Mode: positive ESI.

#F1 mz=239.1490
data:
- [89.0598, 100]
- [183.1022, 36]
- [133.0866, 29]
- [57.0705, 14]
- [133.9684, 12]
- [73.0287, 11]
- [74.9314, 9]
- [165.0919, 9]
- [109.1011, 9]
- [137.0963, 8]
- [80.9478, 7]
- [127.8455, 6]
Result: [M+H]+ of C10H22O6; a weak lead is pentaethylene glycol, OCCOCCOCCOCCOCCO or something close to it. Likely class: Organooxygen compounds. It comes off at 3.4 min.
Peaks:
  57.0705: C4H9+ loss of C6H14O6
  73.0287: C3H5O2+ loss of C7H18O4
  89.0598: C4H9O2+ loss of C6H14O4
  109.1011: C8H13+ loss of C2H10O6
  133.0866: C6H13O3+ loss of C4H10O3
  137.0963: C9H13O+ loss of CH10O5
Candidates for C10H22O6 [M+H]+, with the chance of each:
  pentaethylene glycol, OCCOCCOCCOCCOCCO (47%)
  something else (53%)

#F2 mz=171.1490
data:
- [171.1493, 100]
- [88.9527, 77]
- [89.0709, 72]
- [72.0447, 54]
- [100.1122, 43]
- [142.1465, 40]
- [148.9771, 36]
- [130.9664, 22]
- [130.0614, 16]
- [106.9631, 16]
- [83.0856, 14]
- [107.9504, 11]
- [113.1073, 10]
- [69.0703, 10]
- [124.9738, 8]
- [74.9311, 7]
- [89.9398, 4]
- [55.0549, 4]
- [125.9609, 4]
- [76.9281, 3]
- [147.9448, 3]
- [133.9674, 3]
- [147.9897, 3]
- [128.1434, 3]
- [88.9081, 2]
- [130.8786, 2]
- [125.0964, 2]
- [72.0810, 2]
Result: Likely formula C9H18N2O ([M+H]+, ion C9H19N2O+). It comes off at 3.5 min.
Peaks:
  55.0549: C4H7+ loss of C5H12N2O
  69.0703: C5H9+ loss of C4H10N2O
  72.0447: C3H6NO+ loss of C6H13N
  83.0856: C6H11+ loss of C3H8N2O
  89.0709: C3H9N2O+ loss of C6H10
  100.1122: C6H14N+ loss of C3H5NO
  113.1073: C6H13N2+ loss of C3H6O
  171.1493: C9H19N2O+ (precursor)
Candidates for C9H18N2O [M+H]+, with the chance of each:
  3-Cyclohexyl-1,1-dimethylurea, CN(C)C(=O)NC1CCCCC1 (33%)
  1-Cyclohexyl-3-ethylurea, CCNC(=O)NC1CCCCC1 (4%)
  something else (63%)

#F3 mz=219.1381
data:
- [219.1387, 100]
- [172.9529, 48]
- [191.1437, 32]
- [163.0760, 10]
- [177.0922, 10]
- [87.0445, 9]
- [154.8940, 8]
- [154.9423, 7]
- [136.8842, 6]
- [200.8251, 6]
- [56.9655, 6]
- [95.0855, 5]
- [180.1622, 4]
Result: Composition C14H19O2+; not identified further. A better scan would help confirm this. It comes off at 3.6 min.

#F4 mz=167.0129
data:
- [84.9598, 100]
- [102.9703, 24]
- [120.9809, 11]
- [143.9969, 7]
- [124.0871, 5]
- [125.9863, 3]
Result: Reads as inorganic or metal-containing ion. It comes off at 3.6 min.

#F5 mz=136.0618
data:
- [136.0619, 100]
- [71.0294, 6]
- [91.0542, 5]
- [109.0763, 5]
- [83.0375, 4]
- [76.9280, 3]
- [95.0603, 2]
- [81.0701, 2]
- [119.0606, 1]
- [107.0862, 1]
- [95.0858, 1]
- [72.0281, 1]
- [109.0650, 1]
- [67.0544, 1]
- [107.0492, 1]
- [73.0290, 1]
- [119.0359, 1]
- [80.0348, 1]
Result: Best ion formula, uncertain: C5H6N5+. A better scan would help confirm this. It comes off at 3.7 min.

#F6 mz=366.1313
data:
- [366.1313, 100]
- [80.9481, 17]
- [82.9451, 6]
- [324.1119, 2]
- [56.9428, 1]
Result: Composition C19H21NNaO5+; not identified further. This ion alone may not settle the call. It comes off at 3.5 min.

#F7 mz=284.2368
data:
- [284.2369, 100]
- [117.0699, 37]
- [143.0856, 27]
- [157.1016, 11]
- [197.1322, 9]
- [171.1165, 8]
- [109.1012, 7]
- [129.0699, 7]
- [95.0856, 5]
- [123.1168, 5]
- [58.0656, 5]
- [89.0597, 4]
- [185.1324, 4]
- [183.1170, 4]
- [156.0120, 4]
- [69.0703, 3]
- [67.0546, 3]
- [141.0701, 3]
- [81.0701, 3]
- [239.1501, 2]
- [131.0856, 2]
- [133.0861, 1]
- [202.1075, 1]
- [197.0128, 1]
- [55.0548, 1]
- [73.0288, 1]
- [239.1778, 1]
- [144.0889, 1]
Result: Likely formula C20H29N ([M+H]+, ion C20H30N+). It comes off at 3.5 min.
Peaks:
  58.0656: C3H8N+
  67.0546: C5H7+
  69.0703: C5H9+
  81.0701: C6H9+
  95.0856: C7H11+ loss of C13H19N
  109.1012: C8H13+ loss of C12H17N
  117.0699: C9H9+ loss of C11H21N
  123.1168: C9H15+ loss of C11H15N
  129.0699: C10H9+ loss of C10H21N
  131.0856: C10H11+ loss of C10H19N
  141.0701: C11H9+ loss of C9H21N
  143.0856: C11H11+ loss of C9H19N
  157.1016: C12H13+ loss of C8H17N
  171.1165: C13H15+ loss of C7H15N
  183.1170: C14H15+ loss of C6H15N
  185.1324: C14H17+ loss of C6H13N
  197.1322: C15H17+ loss of C5H13N
  284.2369: C20H30N+ (precursor)
Candidates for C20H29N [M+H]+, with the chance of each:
  CN(C)CCC=C1c2ccccc2CCC2CCCCC12 (28%)
  something else (72%)

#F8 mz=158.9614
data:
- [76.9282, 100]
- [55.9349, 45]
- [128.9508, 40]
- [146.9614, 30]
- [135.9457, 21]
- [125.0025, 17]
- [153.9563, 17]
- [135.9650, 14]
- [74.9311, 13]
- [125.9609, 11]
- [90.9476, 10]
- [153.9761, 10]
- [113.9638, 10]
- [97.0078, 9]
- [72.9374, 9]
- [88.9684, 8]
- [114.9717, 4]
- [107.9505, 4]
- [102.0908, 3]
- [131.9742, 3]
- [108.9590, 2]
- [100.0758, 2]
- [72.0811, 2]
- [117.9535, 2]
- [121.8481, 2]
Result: Reads as inorganic or metal-containing ion. It comes off at 3.6 min.

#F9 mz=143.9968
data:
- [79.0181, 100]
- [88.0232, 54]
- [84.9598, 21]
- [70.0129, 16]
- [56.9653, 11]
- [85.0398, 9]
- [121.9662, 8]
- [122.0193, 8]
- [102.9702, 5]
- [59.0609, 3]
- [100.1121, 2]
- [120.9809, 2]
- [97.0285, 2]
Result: Fragments with one fitting formula: 79.0181 C5H3O+. No formula scored well. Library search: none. It comes off at 3.4 min.

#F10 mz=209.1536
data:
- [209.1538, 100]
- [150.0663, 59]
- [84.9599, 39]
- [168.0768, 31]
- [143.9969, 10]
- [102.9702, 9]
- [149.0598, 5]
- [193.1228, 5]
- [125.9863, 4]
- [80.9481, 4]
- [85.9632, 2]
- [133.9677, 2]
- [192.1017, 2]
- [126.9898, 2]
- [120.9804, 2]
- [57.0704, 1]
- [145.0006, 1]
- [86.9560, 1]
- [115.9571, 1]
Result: Composition C13H21O2+; not identified further. A better scan would help confirm this. It comes off at 3.6 min.

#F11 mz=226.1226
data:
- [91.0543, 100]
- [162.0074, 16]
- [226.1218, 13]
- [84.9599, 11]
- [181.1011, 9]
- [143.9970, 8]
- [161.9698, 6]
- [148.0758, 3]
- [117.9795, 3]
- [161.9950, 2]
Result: Best ion formula, uncertain: C15H16NO+. It comes off at 3.6 min.
Peaks:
  91.0543: C7H7+ loss of C8H9NO
  181.1011: C14H13+ loss of CH3NO
  226.1218: C15H16NO+ (precursor)

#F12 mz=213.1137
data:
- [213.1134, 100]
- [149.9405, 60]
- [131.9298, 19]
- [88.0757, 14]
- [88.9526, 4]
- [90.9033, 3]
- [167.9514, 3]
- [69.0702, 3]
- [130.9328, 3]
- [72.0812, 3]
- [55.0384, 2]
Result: Reads as inorganic or metal-containing ion. It comes off at 3.5 min.

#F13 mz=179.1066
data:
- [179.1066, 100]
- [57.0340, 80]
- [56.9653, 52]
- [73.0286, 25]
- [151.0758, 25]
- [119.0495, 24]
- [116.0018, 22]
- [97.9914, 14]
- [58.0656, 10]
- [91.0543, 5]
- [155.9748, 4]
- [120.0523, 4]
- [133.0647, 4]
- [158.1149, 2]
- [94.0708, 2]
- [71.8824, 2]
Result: Likely formula C11H14O2 ([M+H]+, ion C11H15O2+). It comes off at 3.6 min.
Peaks:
  57.0340: C3H5O+ loss of C8H10O
  73.0286: C3H5O2+ loss of C8H10
  91.0543: C7H7+ loss of C4H8O2
  119.0495: C8H7O+ loss of C3H8O
  133.0647: C9H9O+ loss of C2H6O
  151.0758: C9H11O2+ loss of C2H4
  179.1066: C11H15O2+ (precursor)
Candidates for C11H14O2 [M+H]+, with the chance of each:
  1-(4-ethoxyphenyl)propan-1-one, CCOc1ccc(C(=O)CC)cc1 (10%)
  something else (90%)

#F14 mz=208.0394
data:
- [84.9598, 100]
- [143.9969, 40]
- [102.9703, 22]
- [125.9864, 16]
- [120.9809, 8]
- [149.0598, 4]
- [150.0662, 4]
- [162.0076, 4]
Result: Probably not a sample metabolite as such: calcium adduct ion, CaC7H10N3O2+. It comes off at 3.6 min.

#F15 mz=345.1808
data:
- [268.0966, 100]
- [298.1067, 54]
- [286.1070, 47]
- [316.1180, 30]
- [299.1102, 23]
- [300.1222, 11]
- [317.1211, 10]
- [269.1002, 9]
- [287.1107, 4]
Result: Best ion formula, uncertain: C19H25N2O4+. It comes off at 3.5 min.
Peaks:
  268.0966: C16H14NO3+ loss of C3H11NO
  286.1070: C16H16NO4+ loss of C3H9N
  300.1222: C17H18NO4+ loss of C2H7N
Candidates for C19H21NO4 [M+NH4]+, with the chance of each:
  CC(C)OC(=O)c1cc2cc3c4c(c2oc1=O)CCCN4CCC3 (43%)
  something else (57%)

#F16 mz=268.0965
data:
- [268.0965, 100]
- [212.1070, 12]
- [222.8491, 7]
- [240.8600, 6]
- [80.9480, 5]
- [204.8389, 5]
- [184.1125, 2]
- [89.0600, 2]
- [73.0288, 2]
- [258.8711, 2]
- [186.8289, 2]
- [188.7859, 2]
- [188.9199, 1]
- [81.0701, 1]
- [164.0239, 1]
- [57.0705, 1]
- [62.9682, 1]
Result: Best ion formula, uncertain: C16H14NO3+. A better scan would help confirm this. It comes off at 3.4 min.

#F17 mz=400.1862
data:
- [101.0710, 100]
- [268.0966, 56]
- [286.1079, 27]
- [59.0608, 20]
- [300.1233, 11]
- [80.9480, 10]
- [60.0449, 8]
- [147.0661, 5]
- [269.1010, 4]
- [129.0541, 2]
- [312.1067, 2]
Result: Formula candidates: C21H26N3O5+ 0.86. If right, neutral C21H25N3O5, [M+H]+. Under C21H26N3O5+: assigned ions: 300.1233 C17H18NO4+, 286.1079 C16H16NO4+, 268.0966 C16H14NO3+, 147.0661 C6H11O4+, 101.0710 C4H9N2O+, 60.0449 C2H6NO+, 59.0608 C2H7N2+. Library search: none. It comes off at 3.5 min.

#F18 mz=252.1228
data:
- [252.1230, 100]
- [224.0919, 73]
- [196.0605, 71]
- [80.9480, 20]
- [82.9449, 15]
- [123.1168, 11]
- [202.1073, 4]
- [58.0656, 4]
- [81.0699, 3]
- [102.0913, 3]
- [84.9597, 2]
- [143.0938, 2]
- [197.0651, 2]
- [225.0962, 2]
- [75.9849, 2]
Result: [M+H]+ of C13H17NO4, probably CCOC(=O)c1cc(C(=O)OCC)c(C)nc1C. Likely class: Pyridines and derivatives. It comes off at 3.6 min.
Peaks:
  58.0656: C3H8N+ loss of C10H10O4
  81.0699: C6H9+ loss of C7H9NO4
  123.1168: C9H15+ loss of C4H3NO4
  196.0605: C9H10NO4+ loss of C4H8
  202.1073: C9H16NO4+ loss of C4H2
  224.0919: C11H14NO4+ loss of C2H4
  252.1230: C13H18NO4+ (precursor)
Candidates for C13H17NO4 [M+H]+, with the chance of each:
  CCOC(=O)c1cc(C(=O)OCC)c(C)nc1C (70%)
  diethyl 2-ethylpyridine-3,5-dicarboxylate, CCOC(=O)c1cnc(CC)c(C(=O)OCC)c1 (8%)
  something else (22%)

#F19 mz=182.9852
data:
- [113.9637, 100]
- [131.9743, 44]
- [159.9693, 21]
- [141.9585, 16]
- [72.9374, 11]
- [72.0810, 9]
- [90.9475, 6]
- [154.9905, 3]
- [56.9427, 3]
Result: Reads as inorganic or metal-containing ion. It comes off at 3.5 min.

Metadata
Mass spectrometer: Q Exactive
Preparation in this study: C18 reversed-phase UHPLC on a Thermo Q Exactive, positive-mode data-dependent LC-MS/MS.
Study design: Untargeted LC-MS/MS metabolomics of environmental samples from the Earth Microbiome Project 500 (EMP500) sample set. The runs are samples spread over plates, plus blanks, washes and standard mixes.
Sample metadata: material: standard mix; run type: standard; method: C18 reversed-phase UHPLC, Q Exactive, positive mode
Study: EMP 500 Metabolomics
